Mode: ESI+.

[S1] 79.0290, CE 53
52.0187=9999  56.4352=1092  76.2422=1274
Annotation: C4H3N2+; most likely C4H2N2 as [M+H]+. No structure assigned. This scan alone may not settle the call. Estimated probability 0.88. Retention 1501 s.
Peaks: 52.0187 C3H2N+ (loss of HCN)
Ranked candidates for C4H2N2 [M+H]+: fumaronitrile, N#CC=CC#N, p=38%; 2-methylidenepropanedinitrile, C=C(C#N)C#N, p=5%; none of these, p=57%

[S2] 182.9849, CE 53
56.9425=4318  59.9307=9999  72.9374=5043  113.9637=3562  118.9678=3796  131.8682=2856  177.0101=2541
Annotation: Likely inorganic or metal-containing ion. Estimated probability 0.80. Retention 1504 s.

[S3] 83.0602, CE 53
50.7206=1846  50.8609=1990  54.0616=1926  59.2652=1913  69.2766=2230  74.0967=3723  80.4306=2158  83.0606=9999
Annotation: Composition C4H7N2+; not identified further. This scan alone may not settle the call. Much of the strong signal is not assigned to this ion. Retention 1497 s.

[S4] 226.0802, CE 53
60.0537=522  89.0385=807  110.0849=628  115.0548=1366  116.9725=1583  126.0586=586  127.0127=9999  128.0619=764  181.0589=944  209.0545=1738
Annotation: Composition C12H15ClNO+; not identified further. What was isolated is the M+2 isotope of that ion. Retention 1508 s.

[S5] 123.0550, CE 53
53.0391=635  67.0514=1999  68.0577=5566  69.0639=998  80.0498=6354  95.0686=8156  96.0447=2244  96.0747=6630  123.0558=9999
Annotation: Composition C6H7N2O+; not identified further. The spectrum may be mixed. Retention 1504 s.

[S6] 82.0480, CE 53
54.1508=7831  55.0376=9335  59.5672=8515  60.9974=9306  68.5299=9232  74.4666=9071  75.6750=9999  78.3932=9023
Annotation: Composition C4H5N2+; not identified further. What was isolated is the M+1 isotope of that ion. Retention 1498 s.

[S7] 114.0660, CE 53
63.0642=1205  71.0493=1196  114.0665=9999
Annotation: Ion formula probably C4H8N3O+. This scan alone may not settle the call. Retention 1498 s.

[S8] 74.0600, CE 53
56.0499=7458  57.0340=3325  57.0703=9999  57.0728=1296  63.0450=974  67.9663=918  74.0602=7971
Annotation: Ion formula probably C3H8NO+. This spectrum alone may not be enough to confirm it. The spectrum may be mixed. Retention 1501 s.

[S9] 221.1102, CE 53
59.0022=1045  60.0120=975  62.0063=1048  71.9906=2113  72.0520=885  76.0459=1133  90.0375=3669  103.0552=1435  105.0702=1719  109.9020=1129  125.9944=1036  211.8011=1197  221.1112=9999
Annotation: Tentatively Xylazine, Cc1cccc(C)c1NC1=NCCCS1 (C12H16N2S, [M+H]+). Class: Benzene and substituted derivatives. Estimated probability 0.67. Retention 1501 s.
Peaks: 62.0063 CH4NS+; 71.9906 C2H2NS+; 90.0375 C3H8NS+; 103.0552 C8H7+; 105.0702 C8H9+; 221.1112 C12H17N2S+ precursor
Ranked candidates for C12H16N2S [M+H]+: Xylazine, Cc1cccc(C)c1NC1=NCCCS1, p=67%; none of these, p=33%

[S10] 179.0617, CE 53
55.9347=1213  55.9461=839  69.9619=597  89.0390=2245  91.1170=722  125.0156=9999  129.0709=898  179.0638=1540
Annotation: Ion formula probably C11H12Cl+. Estimated probability 0.69. Retention 1495 s.
Peaks: 89.0390 C7H5+ (loss of C4H7Cl); 125.0156 C7H6Cl+ (loss of C4H6); 129.0709 C10H9+ (loss of CH3Cl); 179.0638 C11H12Cl+ precursor
Ranked candidates for C11H13ClO [M+H-H2O]+: 1-(4-chlorophenyl)cyclopentan-1-ol, OC1(c2ccc(Cl)cc2)CCCC1, p=13%; 1-(2-chlorophenyl)cyclopentan-1-ol, OC1(c2ccccc2Cl)CCCC1, p=6%; none of these, p=81%

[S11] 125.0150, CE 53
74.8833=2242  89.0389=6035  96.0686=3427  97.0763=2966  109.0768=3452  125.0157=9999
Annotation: Composition C7H6Cl+; not identified further. Possibly formed in the source. Retention 1501 s.

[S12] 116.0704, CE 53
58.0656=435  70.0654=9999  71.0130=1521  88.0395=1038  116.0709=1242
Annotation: Tentatively Proline, O=C(O)C1CCCN1 (C5H9NO2, [M+H]+). Estimated probability 0.59. Retention 1507 s.
Peaks: 58.0656 C3H8N+ (loss of C2H2O2); 70.0654 C4H8N+ (loss of CH2O2); 71.0130 C3H3O2+ (loss of C2H7N); 88.0395 C3H6NO2+ (loss of C2H4); 116.0709 C5H10NO2+ precursor
Ranked candidates for C5H9NO2 [M+H]+: Proline, O=C(O)C1CCCN1, p=59%; none of these, p=41%

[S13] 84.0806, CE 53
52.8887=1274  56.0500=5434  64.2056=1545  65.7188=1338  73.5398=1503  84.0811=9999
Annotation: Composition C5H10N+; not identified further. This scan alone may not settle the call. The spectrum may be mixed. Retention 1504 s.

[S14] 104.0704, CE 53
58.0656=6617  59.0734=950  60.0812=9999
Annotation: C4H10NO2+; most likely C4H9NO2 as [M+H]+. No structure assigned. Estimated probability 0.74. The spectrum may be mixed. Retention 1495 s.
Peaks: 58.0656 C3H8N+ (loss of CH2O2); 60.0812 C3H10N+ (loss of CO2)

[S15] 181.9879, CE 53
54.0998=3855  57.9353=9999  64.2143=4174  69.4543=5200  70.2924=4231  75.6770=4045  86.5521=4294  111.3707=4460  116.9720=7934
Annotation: Likely inorganic or metal-containing ion. This scan alone may not settle the call. Estimated probability 0.78. Retention 1501 s.

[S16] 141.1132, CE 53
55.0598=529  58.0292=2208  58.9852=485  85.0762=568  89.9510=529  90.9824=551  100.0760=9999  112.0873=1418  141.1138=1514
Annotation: Composition C6H13N4+; not identified further. Much of the strong signal is not assigned to this ion. Retention 1498 s.

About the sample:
Source: Rattus norvegicus
Instrument: Thermo Q Exactive Orbitrap
Preparation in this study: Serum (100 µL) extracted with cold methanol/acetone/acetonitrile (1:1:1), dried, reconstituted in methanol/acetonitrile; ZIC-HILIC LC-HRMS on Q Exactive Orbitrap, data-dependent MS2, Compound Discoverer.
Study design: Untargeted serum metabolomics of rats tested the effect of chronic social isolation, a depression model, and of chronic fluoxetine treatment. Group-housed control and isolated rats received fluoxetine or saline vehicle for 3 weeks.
Treatment: fluoxetine
Health: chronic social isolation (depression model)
Time: 3 weeks treatment
Dose: 15 mg/kg/day
Material: serum
Study: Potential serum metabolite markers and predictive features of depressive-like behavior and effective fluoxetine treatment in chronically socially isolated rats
